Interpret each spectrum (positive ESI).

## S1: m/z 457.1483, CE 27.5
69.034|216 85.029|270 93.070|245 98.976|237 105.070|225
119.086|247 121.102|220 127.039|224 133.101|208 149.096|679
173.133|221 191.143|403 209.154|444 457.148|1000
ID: By mass alone: 173.133 C13H17+, 149.096 C10H13O+, 133.101 C10H13+, 127.039 C6H7O3+, 121.102 C9H13+, 119.086 C9H11+, 105.070 C8H9+, 93.070 C7H9+. Formula: undetermined. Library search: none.

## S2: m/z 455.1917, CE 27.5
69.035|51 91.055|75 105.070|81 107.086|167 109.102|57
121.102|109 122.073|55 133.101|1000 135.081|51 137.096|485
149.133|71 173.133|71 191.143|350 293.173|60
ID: Candidate ion formulas, none certain: C22H31O10+ (score 0.89, explains 87%). Top candidate: [M+H]+ of C22H30O10. Assuming C22H31O10+: fragment formulas: 191.143 C13H19O+, 173.133 C13H17+, 149.133 C11H17+, 137.096 C9H13O+, 135.081 C9H11O+, 133.101 C10H13+, 121.102 C9H13+, 109.102 C8H13+, 107.086 C8H11+, 105.070 C8H9+, 91.055 C7H7+, 69.035 C4H5O+. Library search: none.

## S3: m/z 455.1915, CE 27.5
69.034|118(C4H5O+) 79.055|100(C6H7+) 83.050|58(C5H7O+) 85.029|57(C4H5O2+) 105.070|97(C8H9+)
107.086|79(C8H11+) 121.065|64(C8H9O+) 133.065|1000(C9H9O+) 133.101|61(C10H13+) 163.112|58(C11H15O+)
173.133|56(C13H17+) 189.128|176(C13H17O+) 191.143|479(C13H19O+) 207.138|190(C13H19O2+)
ID: Tentative composition C22H31O10+.

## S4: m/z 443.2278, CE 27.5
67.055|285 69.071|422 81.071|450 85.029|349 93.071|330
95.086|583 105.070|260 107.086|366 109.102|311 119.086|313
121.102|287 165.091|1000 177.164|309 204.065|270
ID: By mass alone: 121.102 C9H13+, 119.086 C9H11+, 109.102 C8H13+, 107.086 C8H11+, 105.070 C8H9+, 95.086 C7H11+, 93.071 C7H9+, 85.029 C4H5O2+. Formula: undetermined. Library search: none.

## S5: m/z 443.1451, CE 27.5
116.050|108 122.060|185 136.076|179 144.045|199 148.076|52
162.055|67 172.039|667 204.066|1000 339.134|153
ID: By mass alone: 136.076 C8H10NO+, 122.060 C7H8NO+, 116.050 C8H6N+. Commonly read as 136.076 (tyrosine immonium), though other structures fit. Formula: undetermined. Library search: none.

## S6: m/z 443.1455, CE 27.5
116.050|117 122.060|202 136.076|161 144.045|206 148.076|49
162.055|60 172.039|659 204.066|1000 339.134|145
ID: Candidate ion formulas, none certain: C22H23N2O8+ (score 0.50, explains 94%). Top candidate: [M+H]+ of C22H22N2O8. Assuming C22H23N2O8+: fragments: 339.134 C19H19N2O4+, 204.066 C11H10NO3+, 172.039 C10H6NO2+, 162.055 C9H8NO2+, 148.076 C9H10NO+, 144.045 C9H6NO+, 136.076 C8H10NO+, 122.060 C7H8NO+, 116.050 C8H6N+. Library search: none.

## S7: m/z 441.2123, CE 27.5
69.034|146(C4H5O+) 81.034|114(C5H5O+) 81.071|101(C6H9+) 93.071|107(C7H9+) 95.086|126(C7H11+)
107.086|146(C8H11+) 109.029|102(C6H5O2+) 109.102|133(C8H13+) 119.086|165(C9H11+) 133.101|119(C10H13+)
135.117|110(C10H15+) 137.096|1000(C9H13O+) 175.149|161(C13H19+) 193.159|815(C13H21O+)
ID: Likely formula C22H32O9 ([M+H]+, ion C22H33O9+).

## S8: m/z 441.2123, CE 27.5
69.034|151(C4H5O+) 81.034|104(C5H5O+) 95.086|101(C7H11+) 107.086|110(C8H11+) 109.029|101(C6H5O2+)
109.102|133(C8H13+) 119.086|115(C9H11+) 133.101|79(C10H13+) 135.117|103(C10H15+) 137.096|1000(C9H13O+)
165.091|225(C10H13O2+) 175.148|131(C13H19+) 193.159|839(C13H21O+) 441.210|104(C22H33O9+ (precursor))
ID: Likely formula C22H32O9 ([M+H]+, ion C22H33O9+).

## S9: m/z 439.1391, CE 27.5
79.055|170(C6H7+) 81.071|179(C6H9+) 95.086|114(C7H11+) 107.086|131(C8H11+) 109.102|119(C8H13+)
119.086|132(C9H11+) 135.044|123(C8H7O2+) 163.039|1000(C9H7O3+) 189.055|631(C11H9O3+) 217.050|234(C12H9O4+)
217.085|133 231.102|836(C14H15O3+) 259.097|261(C15H15O4+) 439.139|349(C24H23O8+ (precursor))
ID: Likely formula C24H22O8 ([M+H]+, ion C24H23O8+).

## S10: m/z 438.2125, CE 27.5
70.066|1000(C4H8N+) 112.076|44(C6H10NO+) 128.071|75(C6H10NO2+) 130.086|105(C6H12NO2+) 256.118|74(C12H18NO5+)
274.129|156(C12H20NO6+) 287.052|49 438.212|137(C22H32NO8+ (precursor))
ID: Tentative composition C22H32NO8+.

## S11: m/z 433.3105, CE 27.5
55.055|292(C4H7+) 59.050|634(C3H7O+) 85.066|1000(C5H9O+) 91.055|469(C7H7+) 93.070|308(C7H9+)
105.070|425(C8H9+) 119.086|664(C9H11+) 121.102|264(C9H13+) 131.086|265(C10H11+) 133.102|267(C10H13+)
137.096|282(C9H13O+) 145.101|329(C11H13+) 151.112|333(C10H15O+) 157.101|264(C12H13+)
ID: Tentative composition C30H41O2+. Class: Prenol lipids.
Structure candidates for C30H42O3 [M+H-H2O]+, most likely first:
  CC(C=CC=C(C)C=CC1=C(C)CC(O)CC1(C)C)=CC=CC=C(C)C=CC(=O)C(C)(C)O: 0.06
  CC(C=CC=C(C)C=CC12OC1(C)CC(O)CC2(C)C)=CC=CC=C(C)C=CC=C(C)CO (in silico): 0.05
  none of these: 0.89

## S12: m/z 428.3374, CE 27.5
60.045|772(C2H6NO+) 67.055|162(C5H7+) 81.071|151(C6H9+) 82.066|190(C5H8N+) 93.070|194(C7H9+)
94.066|190(C6H8N+) 95.050|159(C6H7O+) 95.086|99(C7H11+) 110.097|102(C7H12N+) 126.092|118(C7H12NO+)
138.091|497(C8H12NO+) 156.102|336(C8H14NO2+) 410.326|327 428.337|1000(C24H46NO5+ (precursor))
ID: Tentative composition C24H46NO5+.

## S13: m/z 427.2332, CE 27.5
55.055|223(C4H7+) 69.034|259(C4H5O+) 81.034|129(C5H5O+) 83.050|287(C5H7O+) 85.029|528(C4H5O2+)
95.050|356(C6H7O+) 97.029|170(C5H5O2+) 101.060|166(C5H9O2+) 107.086|136(C8H11+) 109.065|127(C7H9O+)
109.102|134(C8H13+) 165.128|763(C11H17O+) 247.170|449(C16H23O2+) 265.180|1000(C16H25O3+)
ID: Likely formula C22H34O8 ([M+H]+, ion C22H35O8+).

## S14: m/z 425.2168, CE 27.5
69.034|342(C4H5O+) 81.071|440(C6H9+) 93.071|450(C7H9+) 95.086|787(C7H11+) 105.070|431(C8H9+)
107.086|791(C8H11+) 119.086|503(C9H11+) 121.102|1000(C9H13+) 133.101|515(C10H13+) 135.117|469(C10H15+)
175.148|364(C13H19+) 177.164|647(C13H21+) 234.990|514 407.115|483
ID: Likely formula C22H32O8 ([M+H]+, ion C22H33O8+).

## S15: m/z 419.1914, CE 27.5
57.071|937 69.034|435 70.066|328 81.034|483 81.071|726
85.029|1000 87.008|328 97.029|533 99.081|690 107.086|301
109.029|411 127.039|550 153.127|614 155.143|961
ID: By mass alone: 155.143 C10H19O+, 153.127 C10H17O+, 127.039 C6H7O3+, 109.029 C6H5O2+, 107.086 C8H11+, 99.081 C6H11O+, 97.029 C5H5O2+, 87.008 C3H3O3+, 85.029 C4H5O2+. Formula: undetermined. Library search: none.

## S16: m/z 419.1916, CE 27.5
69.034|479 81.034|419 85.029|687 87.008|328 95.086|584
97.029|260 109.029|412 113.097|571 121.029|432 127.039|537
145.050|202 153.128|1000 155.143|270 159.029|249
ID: Mass differences fit C12H20O10 to 95.086. By mass alone: 159.029 C6H7O5+, 155.143 C10H19O+, 153.128 C10H17O+, 145.050 C6H9O4+, 127.039 C6H7O3+, 113.097 C7H13O+, 109.029 C6H5O2+, 97.029 C5H5O2+, 95.086 C7H11+. Formula: undetermined. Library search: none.

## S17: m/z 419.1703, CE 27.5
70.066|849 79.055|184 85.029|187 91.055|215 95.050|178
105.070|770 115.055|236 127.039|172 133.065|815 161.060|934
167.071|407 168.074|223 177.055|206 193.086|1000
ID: By mass alone: 167.071 C9H11O3+, 127.039 C6H7O3+, 115.055 C9H7+, 105.070 C8H9+, 95.050 C6H7O+, 91.055 C7H7+. Commonly read as 91.055 (benzyl or tropylium), though other structures fit. Formula: undetermined. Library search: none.

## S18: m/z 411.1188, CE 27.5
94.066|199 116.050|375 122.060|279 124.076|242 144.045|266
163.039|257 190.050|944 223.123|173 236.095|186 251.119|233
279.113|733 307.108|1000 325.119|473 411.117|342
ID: Mass differences fit C3H2O3 to 325.119. Candidate ion formulas, none certain: C21H19N2O7+ (score 0.74, explains 97%). Top candidate: [M+H]+ of C21H18N2O7. Assuming C21H19N2O7+: main product ions: 325.119 C18H17N2O4+, 307.108 C18H15N2O3+, 279.113 C17H15N2O2+, 251.119 C16H15N2O+, 223.123 C15H15N2+, 190.050 C10H8NO3+, 163.039 C9H7O3+, 144.045 C9H6NO+, 124.076 C7H10NO+, 122.060 C7H8NO+, 116.050 C8H6N+, 94.066 C6H8N+. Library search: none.

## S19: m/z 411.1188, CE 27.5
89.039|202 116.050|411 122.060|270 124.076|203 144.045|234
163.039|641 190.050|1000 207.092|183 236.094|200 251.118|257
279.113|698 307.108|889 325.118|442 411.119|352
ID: Mass differences fit C3H2O3 to 325.118. Candidate ion formulas, none certain: C21H19N2O7+ (score 0.89, explains 96%). Top candidate: [M+H]+ of C21H18N2O7. Assuming C21H19N2O7+: fragments: 325.118 C18H17N2O4+, 307.108 C18H15N2O3+, 279.113 C17H15N2O2+, 251.118 C16H15N2O+, 207.092 C14H11N2+, 190.050 C10H8NO3+, 163.039 C9H7O3+, 144.045 C9H6NO+, 124.076 C7H10NO+, 122.060 C7H8NO+, 116.050 C8H6N+, 89.039 C7H5+. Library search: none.

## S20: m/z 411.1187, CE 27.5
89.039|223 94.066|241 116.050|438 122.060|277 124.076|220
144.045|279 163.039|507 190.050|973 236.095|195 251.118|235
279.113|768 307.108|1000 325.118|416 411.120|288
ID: Mass differences fit C3H2O3 to 325.118. Candidate ion formulas, none certain: C21H19N2O7+ (score 0.89, explains 100%). Top candidate: [M+H]+ of C21H18N2O7. Assuming C21H19N2O7+: peaks explained: 325.118 C18H17N2O4+, 307.108 C18H15N2O3+, 279.113 C17H15N2O2+, 251.118 C16H15N2O+, 190.050 C10H8NO3+, 163.039 C9H7O3+, 144.045 C9H6NO+, 124.076 C7H10NO+, 122.060 C7H8NO+, 116.050 C8H6N+, 94.066 C6H8N+, 89.039 C7H5+. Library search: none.

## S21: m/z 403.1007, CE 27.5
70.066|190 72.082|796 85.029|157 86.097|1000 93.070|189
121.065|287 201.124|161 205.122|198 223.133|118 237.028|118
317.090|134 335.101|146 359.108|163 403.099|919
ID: By mass alone: 121.065 C8H9O+, 93.070 C7H9+, 86.097 C5H12N+, 85.029 C4H5O2+. Commonly read as 86.097 (leucine or isoleucine immonium), though other structures fit. Formula: undetermined. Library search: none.

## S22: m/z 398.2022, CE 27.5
59.050|416(C3H7O+) 69.034|284(C4H5O+) 81.034|186(C5H5O+) 85.029|663(C4H5O2+) 87.008|275(C3H3O3+)
97.029|182(C5H5O2+) 105.019|594(C3H5O4+) 109.029|196(C6H5O2+) 127.039|442(C6H7O3+) 145.050|157(C6H9O4+)
182.050|1000 231.050|129 248.096|93 266.107|692
ID: Likely formula C16H28O10 ([M+NH4]+, ion C16H32NO10+).

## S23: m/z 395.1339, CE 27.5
69.034|54(C4H5O+) 81.034|60(C5H5O+) 85.029|85(C4H5O2+) 91.055|136(C7H7+) 109.029|65(C6H5O2+)
119.050|274(C8H7O+) 127.039|60(C6H7O3+) 147.044|1000(C9H7O2+) 175.076|111(C11H11O2+) 177.091|75(C11H13O2+)
187.076|108(C12H11O2+) 189.091|66(C12H13O2+) 201.091|61(C13H13O2+) 255.102|51(C16H15O3+)
ID: Likely formula C19H22O9 ([M+H]+, ion C19H23O9+).

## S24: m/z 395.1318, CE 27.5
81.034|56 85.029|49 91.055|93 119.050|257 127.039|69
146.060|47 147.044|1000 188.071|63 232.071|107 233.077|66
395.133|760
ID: By mass alone: 127.039 C6H7O3+, 91.055 C7H7+. Formula: undetermined. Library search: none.

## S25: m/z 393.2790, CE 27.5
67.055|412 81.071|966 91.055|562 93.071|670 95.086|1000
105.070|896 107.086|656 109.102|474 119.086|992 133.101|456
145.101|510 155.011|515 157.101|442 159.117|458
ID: By mass alone: 159.117 C12H15+, 157.101 C12H13+, 145.101 C11H13+, 133.101 C10H13+, 119.086 C9H11+, 109.102 C8H13+, 107.086 C8H11+, 105.070 C8H9+, 95.086 C7H11+, 93.071 C7H9+, 91.055 C7H7+. Commonly read as 91.055 (benzyl or tropylium), though other structures fit. Formula: undetermined. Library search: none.

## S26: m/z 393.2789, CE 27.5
79.055|387(C6H7+) 81.071|576(C6H9+) 91.055|576(C7H7+) 93.071|735(C7H9+) 95.050|611(C6H7O+)
95.086|524(C7H11+) 105.070|1000(C8H9+) 107.086|487(C8H11+) 119.086|873(C9H11+) 131.086|466(C10H11+)
133.101|467(C10H13+) 145.101|678(C11H13+) 157.101|588(C12H13+) 159.117|458(C12H15+)
ID: Likely formula C27H36O2 ([M+H]+, ion C27H37O2+).
Structure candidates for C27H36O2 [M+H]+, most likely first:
  3-hydroxy-10'-apo-alpha-carotenal, CC(C=CC=O)=CC=CC=C(C)C=CC=C(C)C=CC1C(C)=CC(O)CC1(C)C: 0.37
  none of these: 0.63

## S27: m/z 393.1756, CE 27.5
57.034|176(C3H5O+) 67.055|210(C5H7+) 69.034|356(C4H5O+) 81.034|104(C5H5O+) 85.029|185(C4H5O2+)
105.019|140(C3H5O4+) 109.102|176(C8H13+) 127.039|124(C6H7O3+) 188.082|376 216.089|591
232.072|191 240.088|324 259.083|1000(C11H15O7+) 300.109|311
ID: Tentative composition C17H29O10+.

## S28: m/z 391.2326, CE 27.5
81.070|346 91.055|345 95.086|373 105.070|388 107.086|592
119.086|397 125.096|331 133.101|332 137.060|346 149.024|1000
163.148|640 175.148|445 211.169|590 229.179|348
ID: Mass differences fit C6H10O5 to 229.179, C6H12O6 to 211.169. By mass alone: 163.148 C12H19+, 137.060 C8H9O2+, 133.101 C10H13+, 125.096 C8H13O+, 119.086 C9H11+, 107.086 C8H11+, 105.070 C8H9+, 95.086 C7H11+, 91.055 C7H7+, 81.070 C6H9+. Commonly read as 91.055 (benzyl or tropylium), though other structures fit. Formula: undetermined. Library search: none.

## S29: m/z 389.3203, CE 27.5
95.086|235(C7H11+) 105.070|198(C8H9+) 107.086|208(C8H11+) 119.086|660(C9H11+) 131.086|190(C10H11+)
133.101|310(C10H13+) 143.086|196(C11H11+) 145.101|709(C11H13+) 159.117|363(C12H15+) 173.133|279(C13H17+)
187.148|1000(C14H19+) 189.164|190(C14H21+) 201.164|246(C15H21+) 389.321|987(C29H41+ (precursor))
ID: Tentative composition C29H41+.

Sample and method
Study organism: Perilla frutescens
MS platform: Q Exactive
Project: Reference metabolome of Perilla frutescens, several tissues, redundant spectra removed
